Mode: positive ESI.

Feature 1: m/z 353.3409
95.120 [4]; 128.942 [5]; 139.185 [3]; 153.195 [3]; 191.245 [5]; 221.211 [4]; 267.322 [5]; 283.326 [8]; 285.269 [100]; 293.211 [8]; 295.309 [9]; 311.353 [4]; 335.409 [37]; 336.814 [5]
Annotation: Composition C23H45O2+; not identified further. This scan alone may not settle the call. Much of the strong signal is not assigned to this ion. Retention time: 42.3 min.

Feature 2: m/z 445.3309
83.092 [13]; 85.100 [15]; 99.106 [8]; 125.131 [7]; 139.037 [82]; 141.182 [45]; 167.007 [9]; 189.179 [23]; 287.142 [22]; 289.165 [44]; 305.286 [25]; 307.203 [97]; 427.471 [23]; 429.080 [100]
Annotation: Best ion formula, uncertain: C28H45O4+. This scan alone may not settle the call. Much of the strong signal is not assigned to this ion. Retention time: 42.5 min.

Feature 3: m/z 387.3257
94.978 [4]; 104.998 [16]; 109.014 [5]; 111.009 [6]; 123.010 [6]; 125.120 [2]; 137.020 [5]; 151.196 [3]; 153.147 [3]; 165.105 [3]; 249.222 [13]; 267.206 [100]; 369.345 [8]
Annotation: Composition C26H43O2+; not identified further. This scan alone may not settle the call. Much of the strong signal is not assigned to this ion. Retention time: 42.5 min.

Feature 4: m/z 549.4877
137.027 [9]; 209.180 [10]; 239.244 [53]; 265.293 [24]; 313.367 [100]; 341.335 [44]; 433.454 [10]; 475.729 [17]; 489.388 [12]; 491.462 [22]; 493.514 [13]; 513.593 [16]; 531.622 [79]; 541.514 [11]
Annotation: Composition C35H65O4+; not identified further. This scan alone may not settle the call. Much of the strong signal is not assigned to this ion. Retention time: 42.5 min.

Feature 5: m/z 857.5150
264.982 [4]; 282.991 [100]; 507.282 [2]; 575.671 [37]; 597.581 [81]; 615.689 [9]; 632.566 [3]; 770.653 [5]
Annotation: Best ion formula, uncertain: C43H79NaO13P+. This scan alone may not settle the call. Retention time: 42.7 min.

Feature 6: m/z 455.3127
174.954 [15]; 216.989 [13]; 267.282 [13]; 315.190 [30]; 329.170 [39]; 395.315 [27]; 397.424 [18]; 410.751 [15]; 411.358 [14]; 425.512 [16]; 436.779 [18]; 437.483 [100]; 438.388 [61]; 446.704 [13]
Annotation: Best ion formula, uncertain: C27H44NaO4+. This ion alone may not settle the call. Much of the strong signal is not assigned to this ion. Retention time: 42.7 min.

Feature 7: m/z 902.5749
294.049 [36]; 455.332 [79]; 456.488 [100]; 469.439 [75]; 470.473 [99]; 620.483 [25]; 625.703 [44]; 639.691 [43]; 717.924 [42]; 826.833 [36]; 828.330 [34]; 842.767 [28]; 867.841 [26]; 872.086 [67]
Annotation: Best ion formula, uncertain: C47H85NO13P+. Much of the strong signal is not assigned to this ion. Retention time: 43.0 min.

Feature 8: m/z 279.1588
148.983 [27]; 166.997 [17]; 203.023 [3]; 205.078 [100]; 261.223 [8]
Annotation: Composition C16H23O4+; not identified further. This scan alone may not settle the call. Much of the strong signal is not assigned to this ion. Retention time: 43.0 min.

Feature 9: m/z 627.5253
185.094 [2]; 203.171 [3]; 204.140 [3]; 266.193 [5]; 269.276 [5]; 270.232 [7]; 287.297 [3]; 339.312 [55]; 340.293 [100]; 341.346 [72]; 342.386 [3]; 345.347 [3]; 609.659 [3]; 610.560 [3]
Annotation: Best ion formula, uncertain: C41H69O4+. What was isolated is the M+2 isotope of that ion. Retention time: 43.1 min.

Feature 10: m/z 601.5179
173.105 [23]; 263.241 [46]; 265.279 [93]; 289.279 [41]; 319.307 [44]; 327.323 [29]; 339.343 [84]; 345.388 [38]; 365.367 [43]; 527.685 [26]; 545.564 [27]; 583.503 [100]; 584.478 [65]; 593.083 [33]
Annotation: Best ion formula, uncertain: C39H69O4+. This scan alone may not settle the call. Much of the strong signal is not assigned to this ion. Retention time: 43.3 min.

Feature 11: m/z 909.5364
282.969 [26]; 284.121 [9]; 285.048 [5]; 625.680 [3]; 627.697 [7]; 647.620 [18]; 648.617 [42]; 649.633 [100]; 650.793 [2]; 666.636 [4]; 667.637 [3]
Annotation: Best ion formula, uncertain: C47H81NaO13P+. What was isolated is the M+2 isotope of that ion. Retention time: 43.4 min.

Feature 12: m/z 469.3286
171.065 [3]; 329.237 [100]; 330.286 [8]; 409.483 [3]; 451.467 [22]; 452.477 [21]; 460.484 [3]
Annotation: Best ion formula, uncertain: C28H46NaO4+. This scan alone may not settle the call. Much of the strong signal is not assigned to this ion. Retention time: 43.5 min.

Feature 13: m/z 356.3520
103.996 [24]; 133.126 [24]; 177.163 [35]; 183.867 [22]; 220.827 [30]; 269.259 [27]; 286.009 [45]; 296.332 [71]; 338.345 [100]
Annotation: Composition C22H46NO2+; not identified further. Retention time: 43.6 min.

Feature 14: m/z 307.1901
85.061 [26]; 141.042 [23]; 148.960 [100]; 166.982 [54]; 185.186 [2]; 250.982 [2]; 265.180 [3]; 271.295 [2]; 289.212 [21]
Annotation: Composition C18H27O4+; not identified further. This scan alone may not settle the call. Much of the strong signal is not assigned to this ion. Retention time: 43.7 min.

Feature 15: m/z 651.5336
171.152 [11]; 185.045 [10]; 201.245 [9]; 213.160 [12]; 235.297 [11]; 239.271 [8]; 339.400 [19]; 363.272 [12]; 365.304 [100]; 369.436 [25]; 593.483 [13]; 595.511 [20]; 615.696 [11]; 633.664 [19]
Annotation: Best ion formula, uncertain: C43H71O4+. This scan alone may not settle the call. Retention time: 43.8 min.

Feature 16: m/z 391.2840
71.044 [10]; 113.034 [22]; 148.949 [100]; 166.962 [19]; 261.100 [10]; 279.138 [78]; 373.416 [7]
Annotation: Best ion formula, uncertain: C24H39O4+. This scan alone may not settle the call. Much of the strong signal is not assigned to this ion. Retention time: 43.9 min.

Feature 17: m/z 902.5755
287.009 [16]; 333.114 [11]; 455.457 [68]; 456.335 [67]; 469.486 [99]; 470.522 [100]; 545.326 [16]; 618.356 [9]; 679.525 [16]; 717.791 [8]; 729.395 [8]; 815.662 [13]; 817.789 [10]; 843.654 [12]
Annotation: Best ion formula, uncertain: C47H85NO13P+. This ion alone may not settle the call. Retention time: 44.1 min.

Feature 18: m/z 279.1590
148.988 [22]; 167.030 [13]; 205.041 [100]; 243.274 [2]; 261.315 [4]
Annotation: Composition C16H23O4+; not identified further. This scan alone may not settle the call. Much of the strong signal is not assigned to this ion. Retention time: 44.1 min.

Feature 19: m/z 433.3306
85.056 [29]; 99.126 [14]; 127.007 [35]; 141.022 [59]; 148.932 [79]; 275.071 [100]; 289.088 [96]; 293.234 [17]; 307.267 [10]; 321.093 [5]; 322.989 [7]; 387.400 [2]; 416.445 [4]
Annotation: Best ion formula, uncertain: C27H45O4+. This ion alone may not settle the call. Much of the strong signal is not assigned to this ion. Retention time: 44.2 min.

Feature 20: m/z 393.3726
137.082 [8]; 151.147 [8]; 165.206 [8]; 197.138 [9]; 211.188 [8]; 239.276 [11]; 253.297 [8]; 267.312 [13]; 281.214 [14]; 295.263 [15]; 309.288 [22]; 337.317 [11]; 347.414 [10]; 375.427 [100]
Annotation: Best ion formula, uncertain: C26H49O2+. This scan alone may not settle the call. Much of the strong signal is not assigned to this ion. Retention time: 44.4 min.

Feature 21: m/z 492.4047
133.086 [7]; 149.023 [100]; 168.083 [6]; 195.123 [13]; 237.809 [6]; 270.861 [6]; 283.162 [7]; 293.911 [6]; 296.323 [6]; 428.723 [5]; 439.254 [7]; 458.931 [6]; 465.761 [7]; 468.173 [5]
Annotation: Best ion formula, uncertain: C30H54NO4+. Confidence 0.75. Retention time: 44.5 min.
Fragment ions: m/z 149.023 C8H5O3+

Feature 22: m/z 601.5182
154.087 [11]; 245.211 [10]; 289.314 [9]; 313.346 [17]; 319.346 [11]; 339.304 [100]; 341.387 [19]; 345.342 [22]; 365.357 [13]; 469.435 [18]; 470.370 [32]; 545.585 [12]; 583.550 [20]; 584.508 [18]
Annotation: Best ion formula, uncertain: C39H69O4+. Much of the strong signal is not assigned to this ion. Retention time: 44.6 min.

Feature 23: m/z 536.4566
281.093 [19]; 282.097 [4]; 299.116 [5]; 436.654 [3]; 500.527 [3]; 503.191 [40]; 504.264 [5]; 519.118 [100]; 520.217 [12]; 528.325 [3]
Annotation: Reads as siloxane background ion. This scan alone may not settle the call. Confidence 0.93. Retention time: 44.6 min.

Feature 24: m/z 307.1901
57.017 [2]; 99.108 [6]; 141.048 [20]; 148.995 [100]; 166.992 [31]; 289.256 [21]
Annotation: Composition C18H27O4+; not identified further. This scan alone may not settle the call. Much of the strong signal is not assigned to this ion. Retention time: 44.8 min.

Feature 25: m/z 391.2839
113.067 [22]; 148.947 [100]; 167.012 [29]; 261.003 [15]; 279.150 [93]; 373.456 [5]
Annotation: Best ion formula, uncertain: C24H39O4+. This scan alone may not settle the call. Much of the strong signal is not assigned to this ion. Retention time: 45.0 min.

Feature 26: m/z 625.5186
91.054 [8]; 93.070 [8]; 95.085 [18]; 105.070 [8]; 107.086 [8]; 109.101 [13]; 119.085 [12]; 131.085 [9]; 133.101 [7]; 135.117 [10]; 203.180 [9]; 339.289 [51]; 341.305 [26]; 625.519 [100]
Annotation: Best ion formula, uncertain: C41H69O4+. Class: Glycerolipids. Confidence 0.62. Retention time: 45.0 min.
Fragment ions: m/z 91.054 C7H7+ | m/z 93.070 C7H9+ | m/z 95.085 C7H11+ | m/z 105.070 C8H9+ | m/z 107.086 C8H11+ | m/z 109.101 C8H13+ | m/z 119.085 C9H11+ | m/z 131.085 C10H11+ | m/z 133.101 C10H13+ | m/z 135.117 C10H15+ | m/z 339.289 C21H39O3+ | m/z 341.305 C21H41O3+ | m/z 625.519 precursor

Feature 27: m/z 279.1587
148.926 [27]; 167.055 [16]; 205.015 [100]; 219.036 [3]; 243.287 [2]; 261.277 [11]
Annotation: Best ion formula, uncertain: C16H23O4+. This scan alone may not settle the call. Much of the strong signal is not assigned to this ion. Retention time: 45.2 min.

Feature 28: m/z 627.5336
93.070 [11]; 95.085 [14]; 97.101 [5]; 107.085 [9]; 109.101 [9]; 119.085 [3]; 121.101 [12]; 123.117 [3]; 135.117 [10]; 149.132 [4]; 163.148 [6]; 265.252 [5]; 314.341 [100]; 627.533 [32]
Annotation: Best ion formula, uncertain: C41H71O4+. Much of the strong signal is not assigned to this ion. Retention time: 45.2 min.

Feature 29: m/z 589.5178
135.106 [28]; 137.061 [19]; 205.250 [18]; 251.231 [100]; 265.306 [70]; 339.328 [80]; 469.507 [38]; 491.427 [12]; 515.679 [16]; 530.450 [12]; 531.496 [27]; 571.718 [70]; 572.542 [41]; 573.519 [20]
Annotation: Composition C38H69O4+; not identified further. This scan alone may not settle the call. Much of the strong signal is not assigned to this ion. Retention time: 45.2 min.

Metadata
Species: Homo sapiens
Instrument: LTQ Orbitrap Velos
Sample: time: 12 h; treatment: icMERS-CoV infection; method: lipidomics LC-MS/MS, positive mode, HSS T3, LTQ Orbitrap Velos; material: primary lung fibroblasts
Title: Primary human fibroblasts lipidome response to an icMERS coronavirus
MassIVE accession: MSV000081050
